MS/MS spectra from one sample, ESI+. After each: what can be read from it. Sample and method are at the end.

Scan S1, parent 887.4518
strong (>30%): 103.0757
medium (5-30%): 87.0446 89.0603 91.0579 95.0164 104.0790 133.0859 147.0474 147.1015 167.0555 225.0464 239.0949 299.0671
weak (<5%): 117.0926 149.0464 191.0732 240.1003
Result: Small ions: 89.0603 C4H9O2+, 87.0446 C4H7O2+. Eluted at 9.8 min.

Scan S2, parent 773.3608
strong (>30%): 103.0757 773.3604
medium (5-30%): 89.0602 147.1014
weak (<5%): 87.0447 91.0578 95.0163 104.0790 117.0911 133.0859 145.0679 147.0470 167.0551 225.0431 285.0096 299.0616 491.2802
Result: Small ions: 89.0602 C4H9O2+, 87.0447 C4H7O2+. Eluted at 9.3 min.

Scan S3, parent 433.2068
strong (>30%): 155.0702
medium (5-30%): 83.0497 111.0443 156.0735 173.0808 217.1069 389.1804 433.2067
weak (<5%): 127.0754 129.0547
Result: [M+H]+ of C20H32O10; best candidate, uncertain: 1,4,7,14,17,20-hexaoxacyclohexacosane-8,13,21,26-tetrone, O=C1CCCCC(=O)OCCOCCOC(=O)CCCCC(=O)OCCOCCO1. Likely class: Carboxylic acids and derivatives. Confidence 0.67. Eluted at 9.8 min.
Chance of each structure for C20H32O10 [M+H]+: 1,4,7,14,17,20-hexaoxacyclohexacosane-8,13,21,26-tetrone, O=C1CCCCC(=O)OCCOCCOC(=O)CCCCC(=O)OCCOCCO1 0.67 | other 0.33
Peak assignments: 433.2067 = C20H33O10+ (precursor) | 389.1804 = C18H29O9+ loss of C2H4O | 217.1069 = C10H17O5+ | 129.0547 = C6H9O3+ | 127.0754 = C7H11O2+ | 111.0443 = C6H7O2+ | 83.0497 = C5H7O+

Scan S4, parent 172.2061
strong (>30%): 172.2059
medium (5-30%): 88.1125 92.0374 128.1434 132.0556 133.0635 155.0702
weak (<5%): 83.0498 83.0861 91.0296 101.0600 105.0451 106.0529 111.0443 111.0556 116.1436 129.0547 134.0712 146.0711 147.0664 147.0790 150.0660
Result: Tentative composition C11H26N+. The call may need more than this one scan. Eluted at 10.4 min.

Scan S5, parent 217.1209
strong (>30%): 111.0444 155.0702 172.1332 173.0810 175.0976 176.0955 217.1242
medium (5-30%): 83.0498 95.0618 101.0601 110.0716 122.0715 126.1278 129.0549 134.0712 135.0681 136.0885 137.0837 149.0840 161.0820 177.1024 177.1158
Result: Tentative composition C10H13N6+. A better scan would help confirm this. Confidence 0.80. Eluted at 10.8 min.
Peak assignments: 177.1158 = C9H13N4+ loss of CN2 | 176.0955 = C8H10N5+ loss of C2H3N | 175.0976 = C9H11N4+ loss of CH2N2 | 161.0820 = C8H9N4+ loss of C2H4N2 | 149.0840 = C7H9N4+ loss of C3H4N2 | 137.0837 = C6H9N4+ loss of C4H4N2 | 136.0885 = C7H10N3+ loss of C3H3N3 | 135.0681 = C6H7N4+ loss of C4H6N2 | 134.0712 = C7H8N3+ loss of C3H5N3 | 122.0715 = C6H8N3+ loss of C4H5N3 | 110.0716 = C5H8N3+ | 95.0618 = C5H7N2+

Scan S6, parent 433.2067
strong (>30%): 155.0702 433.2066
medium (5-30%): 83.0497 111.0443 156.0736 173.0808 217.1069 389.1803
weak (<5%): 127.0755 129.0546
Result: [M+H]+ of C20H32O10; best candidate, uncertain: 1,4,7,14,17,20-hexaoxacyclohexacosane-8,13,21,26-tetrone, O=C1CCCCC(=O)OCCOCCOC(=O)CCCCC(=O)OCCOCCO1. Likely class: Carboxylic acids and derivatives. Confidence 0.67. Eluted at 10.3 min.
Chance of each structure for C20H32O10 [M+H]+: 1,4,7,14,17,20-hexaoxacyclohexacosane-8,13,21,26-tetrone, O=C1CCCCC(=O)OCCOCCOC(=O)CCCCC(=O)OCCOCCO1 0.67 | other 0.33
Peak assignments: 433.2066 = C20H33O10+ (precursor) | 389.1803 = C18H29O9+ loss of C2H4O | 217.1069 = C10H17O5+ | 129.0546 = C6H9O3+ | 127.0755 = C7H11O2+ | 111.0443 = C6H7O2+ | 83.0497 = C5H7O+

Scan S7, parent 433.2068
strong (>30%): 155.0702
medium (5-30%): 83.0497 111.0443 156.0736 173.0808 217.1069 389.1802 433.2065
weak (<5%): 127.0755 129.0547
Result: [M+H]+ of C20H32O10; best candidate, uncertain: 1,4,7,14,17,20-hexaoxacyclohexacosane-8,13,21,26-tetrone, O=C1CCCCC(=O)OCCOCCOC(=O)CCCCC(=O)OCCOCCO1. Likely class: Carboxylic acids and derivatives. Confidence 0.67. Eluted at 9.1 min.
Chance of each structure for C20H32O10 [M+H]+: 1,4,7,14,17,20-hexaoxacyclohexacosane-8,13,21,26-tetrone, O=C1CCCCC(=O)OCCOCCOC(=O)CCCCC(=O)OCCOCCO1 0.67 | other 0.33
Peak assignments: 433.2065 = C20H33O10+ (precursor) | 389.1802 = C18H29O9+ loss of C2H4O | 217.1069 = C10H17O5+ | 129.0547 = C6H9O3+ | 127.0755 = C7H11O2+ | 111.0443 = C6H7O2+ | 83.0497 = C5H7O+

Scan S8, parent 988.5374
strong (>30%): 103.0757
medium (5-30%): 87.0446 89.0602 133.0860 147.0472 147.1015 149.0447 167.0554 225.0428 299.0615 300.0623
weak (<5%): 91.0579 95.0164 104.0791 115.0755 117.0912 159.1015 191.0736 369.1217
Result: Small ions: 89.0602 C4H9O2+, 87.0446 C4H7O2+. Eluted at 9.0 min.

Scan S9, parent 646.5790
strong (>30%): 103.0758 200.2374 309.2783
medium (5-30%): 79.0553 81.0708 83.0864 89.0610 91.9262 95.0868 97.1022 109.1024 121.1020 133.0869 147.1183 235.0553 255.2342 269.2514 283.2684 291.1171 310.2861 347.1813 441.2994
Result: Tentative composition C41H76NO4+. A better scan would help confirm this. Confidence 0.68. Eluted at 10.6 min.
Peak assignments: 309.2783 = C20H37O2+ | 269.2514 = C17H33O2+ | 255.2342 = C16H31O2+ | 200.2374 = C13H30N+ | 147.1183 = C11H15+ | 121.1020 = C9H13+ | 109.1024 = C8H13+ | 103.0758 = C5H11O2+ | 97.1022 = C7H13+ | 95.0868 = C7H11+ | 83.0864 = C6H11+ | 81.0708 = C6H9+ | 79.0553 = C6H7+

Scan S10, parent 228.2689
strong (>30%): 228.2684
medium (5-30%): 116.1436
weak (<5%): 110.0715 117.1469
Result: Ion formula C15H34N+; adduct and structure open. Likely class: Organonitrogen compounds. A better scan would help confirm this. Confidence 0.98. Eluted at 9.2 min.
Peak assignments: 228.2684 = C15H34N+ (precursor) | 116.1436 = C7H18N+

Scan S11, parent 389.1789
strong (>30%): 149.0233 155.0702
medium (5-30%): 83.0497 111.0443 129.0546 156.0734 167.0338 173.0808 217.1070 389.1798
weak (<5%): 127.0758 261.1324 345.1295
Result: [M+H]+ of C18H28O9; best candidate, uncertain: 1,4,7,14,17-pentaoxacyclotricosane-8,13,18,23-tetrone, O=C1CCCCC(=O)OCCOC(=O)CCCCC(=O)OCCOCCO1. Confidence 0.65. Eluted at 10.2 min.
Chance of each structure for C18H28O9 [M+H]+: 1,4,7,14,17-pentaoxacyclotricosane-8,13,18,23-tetrone, O=C1CCCCC(=O)OCCOC(=O)CCCCC(=O)OCCOCCO1 0.65 | other 0.35
Peak assignments: 389.1798 = C18H29O9+ (precursor) | 217.1070 = C10H17O5+ | 167.0338 = C8H7O4+ | 149.0233 = C8H5O3+ | 129.0546 = C6H9O3+ | 127.0758 = C7H11O2+ | 111.0443 = C6H7O2+ | 83.0497 = C5H7O+

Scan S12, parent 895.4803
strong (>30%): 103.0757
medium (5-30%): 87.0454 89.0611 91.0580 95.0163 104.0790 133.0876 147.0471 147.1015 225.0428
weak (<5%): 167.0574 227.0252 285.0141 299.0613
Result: Small ions: 89.0611 C4H9O2+, 87.0454 C4H7O2+. Eluted at 10.6 min.

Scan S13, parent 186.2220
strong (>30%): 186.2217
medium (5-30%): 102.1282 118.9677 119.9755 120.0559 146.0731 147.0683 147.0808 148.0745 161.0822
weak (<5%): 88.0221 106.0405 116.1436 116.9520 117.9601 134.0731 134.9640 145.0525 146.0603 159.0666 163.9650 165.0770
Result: Tentative composition C12H28N+. May be an in-source fragment. Eluted at 10.6 min.

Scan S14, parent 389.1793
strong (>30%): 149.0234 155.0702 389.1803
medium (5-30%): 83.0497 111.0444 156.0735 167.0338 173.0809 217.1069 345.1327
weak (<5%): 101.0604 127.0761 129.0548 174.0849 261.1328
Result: [M+H]+ of C18H28O9; best candidate, uncertain: 1,4,7,14,17-pentaoxacyclotricosane-8,13,18,23-tetrone, O=C1CCCCC(=O)OCCOC(=O)CCCCC(=O)OCCOCCO1. Confidence 0.65. Eluted at 10.6 min.
Chance of each structure for C18H28O9 [M+H]+: 1,4,7,14,17-pentaoxacyclotricosane-8,13,18,23-tetrone, O=C1CCCCC(=O)OCCOC(=O)CCCCC(=O)OCCOCCO1 0.65 | other 0.35
Peak assignments: 389.1803 = C18H29O9+ (precursor) | 217.1069 = C10H17O5+ | 167.0338 = C8H7O4+ | 149.0234 = C8H5O3+ | 129.0548 = C6H9O3+ | 111.0444 = C6H7O2+ | 83.0497 = C5H7O+

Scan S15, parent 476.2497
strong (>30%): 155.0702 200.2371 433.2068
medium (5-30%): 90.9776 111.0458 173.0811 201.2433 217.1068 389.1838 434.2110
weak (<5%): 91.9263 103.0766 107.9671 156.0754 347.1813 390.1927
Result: Ranked ion formulas (unconfirmed): C22H38NO10+ (81% of fragment height). Eluted at 9.4 min.

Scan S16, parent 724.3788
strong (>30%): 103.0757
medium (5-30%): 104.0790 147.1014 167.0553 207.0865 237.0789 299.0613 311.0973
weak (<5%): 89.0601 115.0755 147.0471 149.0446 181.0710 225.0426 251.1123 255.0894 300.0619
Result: Ranked ion formulas (unconfirmed): C33H58NO16+ (92% of fragment height); C30H62NO16S+ (96% of fragment height). Eluted at 9.3 min.

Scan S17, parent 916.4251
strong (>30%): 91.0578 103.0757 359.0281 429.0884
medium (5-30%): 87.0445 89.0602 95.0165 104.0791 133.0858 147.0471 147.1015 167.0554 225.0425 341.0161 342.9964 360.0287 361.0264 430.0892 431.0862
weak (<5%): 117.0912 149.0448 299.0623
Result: Small ions: 89.0602 C4H9O2+, 87.0445 C4H7O2+. Eluted at 9.2 min.

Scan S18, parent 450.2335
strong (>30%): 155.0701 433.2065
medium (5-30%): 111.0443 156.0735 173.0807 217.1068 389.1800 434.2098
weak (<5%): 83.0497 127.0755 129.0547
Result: Likely 1,4,7,14,17,20-hexaoxacyclohexacosane-8,13,21,26-tetrone, O=C1CCCCC(=O)OCCOCCOC(=O)CCCCC(=O)OCCOCCO1 (C20H32O10, [M+NH4]+). Likely class: Carboxylic acids and derivatives. Confidence 0.74. Eluted at 9.2 min.
Chance of each structure for C20H32O10 [M+NH4]+: 1,4,7,14,17,20-hexaoxacyclohexacosane-8,13,21,26-tetrone, O=C1CCCCC(=O)OCCOCCOC(=O)CCCCC(=O)OCCOCCO1 0.74 | other 0.26
Peak assignments: 433.2065 = C20H33O10+ loss of NH3 | 389.1800 = C18H29O9+ loss of C2H7NO | 217.1068 = C10H17O5+ | 111.0443 = C6H7O2+ | 83.0497 = C5H7O+

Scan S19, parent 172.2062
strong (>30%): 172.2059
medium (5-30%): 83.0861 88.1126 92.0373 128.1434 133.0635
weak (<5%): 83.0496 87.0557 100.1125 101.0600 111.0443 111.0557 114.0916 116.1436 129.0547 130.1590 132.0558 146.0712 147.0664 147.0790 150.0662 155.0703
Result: C11H26N+; most likely C11H25N as [M+H]+. No structure assigned. Likely class: Organonitrogen compounds. A better scan would help confirm this. Confidence 0.78. Eluted at 9.4 min.
Peak assignments: 172.2059 = C11H26N+ (precursor) | 130.1590 = C8H20N+ loss of C3H6 | 128.1434 = C8H18N+ loss of C3H8 | 116.1436 = C7H18N+ loss of C4H8 | 100.1125 = C6H14N+ loss of C5H12 | 88.1126 = C5H14N+ loss of C6H12 | 83.0861 = C6H11+ loss of C5H15N

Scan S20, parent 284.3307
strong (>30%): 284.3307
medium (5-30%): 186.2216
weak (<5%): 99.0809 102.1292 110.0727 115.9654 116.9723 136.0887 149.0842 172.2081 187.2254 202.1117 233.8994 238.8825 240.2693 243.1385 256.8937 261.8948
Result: Tentative composition C19H42N+. A better scan would help confirm this. Confidence 0.81. Eluted at 10.5 min.
Peak assignments: 284.3307 = C19H42N+ (precursor) | 186.2216 = C12H28N+ loss of C7H14 | 172.2081 = C11H26N+ | 102.1292 = C6H16N+

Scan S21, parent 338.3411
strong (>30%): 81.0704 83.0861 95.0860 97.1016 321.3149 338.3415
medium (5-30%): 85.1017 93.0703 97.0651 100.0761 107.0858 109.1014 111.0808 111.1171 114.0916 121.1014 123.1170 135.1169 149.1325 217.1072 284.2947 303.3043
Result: C22H44NO+; most likely C22H43NO as [M+H]+. No structure assigned. Likely class: Fatty Acyls. Confidence 0.96. Eluted at 9.3 min.
Peak assignments: 338.3415 = C22H44NO+ (precursor) | 321.3149 = C22H41O+ loss of NH3 | 303.3043 = C22H39+ loss of H2O + NH3 | 284.2947 = C18H38NO+ loss of C4H6 | 149.1325 = C11H17+ | 135.1169 = C10H15+ | 123.1170 = C9H15+ | 121.1014 = C9H13+ | 114.0916 = C6H12NO+ | 111.1171 = C8H15+ | 111.0808 = C7H11O+ | 109.1014 = C8H13+ | 107.0858 = C8H11+ | 100.0761 = C5H10NO+ | 97.1016 = C7H13+ | 97.0651 = C6H9O+ | 95.0860 = C7H11+ | 93.0703 = C7H9+ | 85.1017 = C6H13+ | 83.0861 = C6H11+ | 81.0704 = C6H9+

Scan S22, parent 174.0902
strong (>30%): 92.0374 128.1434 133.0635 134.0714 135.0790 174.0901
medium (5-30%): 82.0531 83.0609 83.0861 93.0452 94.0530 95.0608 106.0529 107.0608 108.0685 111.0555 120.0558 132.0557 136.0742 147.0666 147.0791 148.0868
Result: Small ions: 83.0861 C6H11+. Eluted at 10.2 min.

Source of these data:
Source: Homo sapiens
MS platform: Q Exactive
Preparation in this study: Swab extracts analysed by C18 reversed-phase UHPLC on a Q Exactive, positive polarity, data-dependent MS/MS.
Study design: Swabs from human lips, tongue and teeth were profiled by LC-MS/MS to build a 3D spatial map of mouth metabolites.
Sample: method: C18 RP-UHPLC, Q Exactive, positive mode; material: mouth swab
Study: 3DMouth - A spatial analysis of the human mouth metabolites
Tags: Human, Swab, Mouth, Teeth
Repository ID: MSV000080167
